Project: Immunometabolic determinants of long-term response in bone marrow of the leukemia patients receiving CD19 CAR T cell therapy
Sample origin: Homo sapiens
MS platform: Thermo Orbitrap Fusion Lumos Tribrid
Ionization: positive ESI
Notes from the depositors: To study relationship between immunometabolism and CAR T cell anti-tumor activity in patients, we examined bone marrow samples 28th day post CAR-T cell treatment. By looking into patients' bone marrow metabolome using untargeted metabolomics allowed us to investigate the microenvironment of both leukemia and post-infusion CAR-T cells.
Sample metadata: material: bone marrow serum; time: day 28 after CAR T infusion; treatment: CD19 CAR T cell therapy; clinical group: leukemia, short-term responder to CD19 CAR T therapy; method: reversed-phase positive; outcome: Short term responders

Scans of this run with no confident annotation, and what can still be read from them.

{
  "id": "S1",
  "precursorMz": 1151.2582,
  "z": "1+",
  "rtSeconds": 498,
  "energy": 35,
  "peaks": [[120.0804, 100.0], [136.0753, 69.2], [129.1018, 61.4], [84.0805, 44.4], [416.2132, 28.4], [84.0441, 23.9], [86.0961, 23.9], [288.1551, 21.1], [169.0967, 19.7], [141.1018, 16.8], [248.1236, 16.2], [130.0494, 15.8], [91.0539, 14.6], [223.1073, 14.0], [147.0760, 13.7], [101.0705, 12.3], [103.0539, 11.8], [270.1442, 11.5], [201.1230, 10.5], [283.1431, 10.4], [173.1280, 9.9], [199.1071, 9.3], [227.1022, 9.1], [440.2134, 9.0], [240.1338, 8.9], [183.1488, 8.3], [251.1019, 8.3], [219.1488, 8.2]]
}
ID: Low-mass fragments fit 173.1280 C8H17N2O2+, 169.0967 C8H13N2O2+, 147.0760 C5H11N2O3+, 141.1018 C7H13N2O+, 136.0753 C8H10NO+, 130.0494 C5H8NO3+, 129.1018 C6H13N2O+, 120.0804 C8H10N+, 103.0539 C8H7+, 101.0705 C4H9N2O+, 91.0539 C7H7+, 86.0961 C5H12N+, 84.0805 C5H10N+, 84.0441 C4H6NO+. The spectrum may be mixed.

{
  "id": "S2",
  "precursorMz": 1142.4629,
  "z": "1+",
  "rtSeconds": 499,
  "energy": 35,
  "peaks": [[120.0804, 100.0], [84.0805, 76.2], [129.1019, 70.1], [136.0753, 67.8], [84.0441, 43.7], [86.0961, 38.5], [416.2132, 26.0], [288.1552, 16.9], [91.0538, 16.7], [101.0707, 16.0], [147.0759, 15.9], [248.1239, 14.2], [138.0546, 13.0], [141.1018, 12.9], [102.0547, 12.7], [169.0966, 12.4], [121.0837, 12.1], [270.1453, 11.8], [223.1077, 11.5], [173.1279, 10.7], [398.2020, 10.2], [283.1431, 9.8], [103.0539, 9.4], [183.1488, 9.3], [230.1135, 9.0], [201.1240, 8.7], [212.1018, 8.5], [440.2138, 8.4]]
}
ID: Low-mass fragments fit 173.1279 C8H17N2O2+, 169.0966 C8H13N2O2+, 147.0759 C5H11N2O3+, 141.1018 C7H13N2O+, 138.0546 C7H8NO2+, 136.0753 C8H10NO+, 129.1019 C6H13N2O+, 120.0804 C8H10N+, 103.0539 C8H7+, 102.0547 C4H8NO2+, 101.0707 C4H9N2O+, 91.0538 C7H7+, 86.0961 C5H12N+, 84.0805 C5H10N+, 84.0441 C4H6NO+. The spectrum may be mixed.

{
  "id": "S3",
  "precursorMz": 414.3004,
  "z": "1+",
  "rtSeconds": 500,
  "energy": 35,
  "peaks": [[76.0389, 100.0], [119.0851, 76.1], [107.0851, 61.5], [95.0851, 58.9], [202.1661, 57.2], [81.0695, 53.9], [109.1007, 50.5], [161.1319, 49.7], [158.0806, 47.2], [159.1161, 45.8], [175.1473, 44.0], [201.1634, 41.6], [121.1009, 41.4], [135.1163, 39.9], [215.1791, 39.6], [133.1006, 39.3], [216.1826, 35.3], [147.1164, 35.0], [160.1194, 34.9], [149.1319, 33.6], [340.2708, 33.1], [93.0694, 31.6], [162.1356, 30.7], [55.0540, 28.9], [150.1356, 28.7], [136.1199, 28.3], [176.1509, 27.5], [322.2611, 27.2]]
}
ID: Likely Glycoursodeoxycholic acid, CC(CCC(=O)NCC(=O)O)C1CCC2C3C(O)CC4CC(O)CCC4(C)C3CCC12C or a close isomer (C26H43NO5, [M+H-2H2O]+). Likely class: Steroids and steroid derivatives. (p = 0.83).
Chance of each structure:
  0.20 Glycoursodeoxycholic acid, CC(CCC(=O)NCC(=O)O)C1CCC2C3C(O)CC4CC(O)CCC4(C)C3CCC12C as [M+H-2H2O]+
  0.11 Glycohyodeoxycholic acid, CC(CCC(=O)NCC(=O)O)C1CCC2C3CC(O)C4CC(O)CCC4(C)C3CCC12C as [M+H-2H2O]+
  0.06 CC(CCC(=O)NCC(=O)O)C1CCC2C3CC=C4CC(O)CCC4(C)C3CCC12C as [M+H-H2O]+
  0.04 glycodeoxycholic acid, CC(CCC(=O)NCC(=O)O)C1CCC2C3CCC4CC(O)CCC4(C)C3CC(O)C12C as [M+H-2H2O]+
  0.59 other
Fragment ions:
  215.1791: C16H23+
  201.1634: C15H21+
  175.1473: C13H19+
  161.1319: C12H17+
  159.1161: C12H15+
  158.0806: C7H12NO3+
  149.1319: C11H17+
  147.1164: C11H15+
  135.1163: C10H15+
  133.1006: C10H13+
  121.1009: C9H13+
  119.0851: C9H11+
  109.1007: C8H13+
  107.0851: C8H11+
  95.0851: C7H11+
  93.0694: C7H9+
  81.0695: C6H9+
  76.0389: C2H6NO2+
  55.0540: C4H7+

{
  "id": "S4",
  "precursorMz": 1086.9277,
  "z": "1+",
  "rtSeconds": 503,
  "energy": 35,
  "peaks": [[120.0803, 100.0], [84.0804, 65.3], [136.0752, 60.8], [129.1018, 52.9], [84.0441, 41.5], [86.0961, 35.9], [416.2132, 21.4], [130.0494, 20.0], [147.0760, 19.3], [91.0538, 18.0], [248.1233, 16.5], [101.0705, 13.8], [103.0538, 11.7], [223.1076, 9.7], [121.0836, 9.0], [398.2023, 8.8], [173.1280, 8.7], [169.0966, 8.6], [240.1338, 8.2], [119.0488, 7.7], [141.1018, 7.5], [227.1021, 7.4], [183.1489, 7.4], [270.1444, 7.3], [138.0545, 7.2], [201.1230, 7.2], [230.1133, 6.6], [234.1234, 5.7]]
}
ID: Low-mass fragments fit 173.1280 C8H17N2O2+, 169.0966 C8H13N2O2+, 147.0760 C5H11N2O3+, 141.1018 C7H13N2O+, 138.0545 C7H8NO2+, 136.0752 C8H10NO+, 130.0494 C5H8NO3+, 129.1018 C6H13N2O+, 120.0803 C8H10N+, 103.0538 C8H7+, 101.0705 C4H9N2O+, 91.0538 C7H7+, 86.0961 C5H12N+, 84.0804 C5H10N+, 84.0441 C4H6NO+.

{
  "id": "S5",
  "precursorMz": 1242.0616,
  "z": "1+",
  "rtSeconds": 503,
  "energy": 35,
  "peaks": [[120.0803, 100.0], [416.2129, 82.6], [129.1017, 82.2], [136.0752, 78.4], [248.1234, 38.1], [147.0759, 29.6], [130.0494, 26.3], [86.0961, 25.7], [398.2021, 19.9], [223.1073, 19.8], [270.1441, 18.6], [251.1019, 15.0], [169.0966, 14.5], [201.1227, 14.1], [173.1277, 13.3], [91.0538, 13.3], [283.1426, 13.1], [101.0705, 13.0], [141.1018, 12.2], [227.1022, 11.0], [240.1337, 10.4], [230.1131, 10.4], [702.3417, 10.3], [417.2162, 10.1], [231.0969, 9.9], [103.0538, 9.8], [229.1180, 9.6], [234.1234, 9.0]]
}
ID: Low-mass fragments fit 173.1277 C8H17N2O2+, 169.0966 C8H13N2O2+, 147.0759 C5H11N2O3+, 141.1018 C7H13N2O+, 136.0752 C8H10NO+, 130.0494 C5H8NO3+, 129.1017 C6H13N2O+, 120.0803 C8H10N+, 103.0538 C8H7+, 101.0705 C4H9N2O+, 91.0538 C7H7+, 86.0961 C5H12N+. The spectrum may be mixed.

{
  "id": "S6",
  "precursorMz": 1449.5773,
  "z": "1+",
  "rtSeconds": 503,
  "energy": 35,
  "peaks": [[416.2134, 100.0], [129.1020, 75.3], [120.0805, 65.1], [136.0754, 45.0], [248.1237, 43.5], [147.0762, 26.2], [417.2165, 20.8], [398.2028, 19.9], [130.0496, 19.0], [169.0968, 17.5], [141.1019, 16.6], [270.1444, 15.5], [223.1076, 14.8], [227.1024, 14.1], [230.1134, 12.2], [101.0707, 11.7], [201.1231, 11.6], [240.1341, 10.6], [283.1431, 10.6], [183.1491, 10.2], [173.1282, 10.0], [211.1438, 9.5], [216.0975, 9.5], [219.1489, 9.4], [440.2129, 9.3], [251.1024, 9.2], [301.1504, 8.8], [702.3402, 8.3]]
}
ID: Low-mass fragments fit 173.1282 C8H17N2O2+, 169.0968 C8H13N2O2+, 147.0762 C5H11N2O3+, 141.1019 C7H13N2O+, 136.0754 C8H10NO+, 130.0496 C5H8NO3+, 129.1020 C6H13N2O+, 120.0805 C8H10N+, 101.0707 C4H9N2O+.

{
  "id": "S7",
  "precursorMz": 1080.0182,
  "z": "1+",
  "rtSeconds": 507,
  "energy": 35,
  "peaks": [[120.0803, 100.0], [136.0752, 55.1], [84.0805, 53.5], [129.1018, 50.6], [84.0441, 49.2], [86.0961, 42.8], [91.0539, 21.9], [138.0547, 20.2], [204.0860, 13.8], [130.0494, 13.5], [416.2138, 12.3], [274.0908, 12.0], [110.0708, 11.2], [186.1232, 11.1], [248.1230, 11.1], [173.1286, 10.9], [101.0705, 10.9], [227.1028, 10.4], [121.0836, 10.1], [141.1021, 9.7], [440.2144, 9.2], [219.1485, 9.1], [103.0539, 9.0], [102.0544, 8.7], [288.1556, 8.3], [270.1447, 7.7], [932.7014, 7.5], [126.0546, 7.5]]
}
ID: Low-mass fragments fit 141.1021 C7H13N2O+, 138.0547 C7H8NO2+, 136.0752 C8H10NO+, 130.0494 C5H8NO3+, 129.1018 C6H13N2O+, 126.0546 C6H8NO2+, 120.0803 C8H10N+, 110.0708 C5H8N3+, 103.0539 C8H7+, 102.0544 C4H8NO2+, 101.0705 C4H9N2O+, 91.0539 C7H7+, 86.0961 C5H12N+, 84.0805 C5H10N+, 84.0441 C4H6NO+.

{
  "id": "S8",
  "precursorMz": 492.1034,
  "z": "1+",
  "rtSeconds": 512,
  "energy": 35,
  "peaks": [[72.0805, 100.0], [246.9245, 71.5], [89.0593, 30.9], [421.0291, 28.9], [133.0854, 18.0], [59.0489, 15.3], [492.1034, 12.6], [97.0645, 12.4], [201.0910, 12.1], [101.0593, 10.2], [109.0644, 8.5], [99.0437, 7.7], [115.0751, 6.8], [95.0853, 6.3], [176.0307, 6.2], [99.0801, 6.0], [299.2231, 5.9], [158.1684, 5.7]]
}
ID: Low-mass fragments fit 133.0854 C6H13O3+, 115.0751 C6H11O2+, 109.0644 C7H9O+, 101.0593 C5H9O2+, 99.0801 C6H11O+, 99.0437 C5H7O2+, 97.0645 C6H9O+, 95.0853 C7H11+, 89.0593 C4H9O2+, 72.0805 C4H10N+, 59.0489 C3H7O+. Tentative formulas, best first: C20H24NNaO10P+ (93% of fragment height).
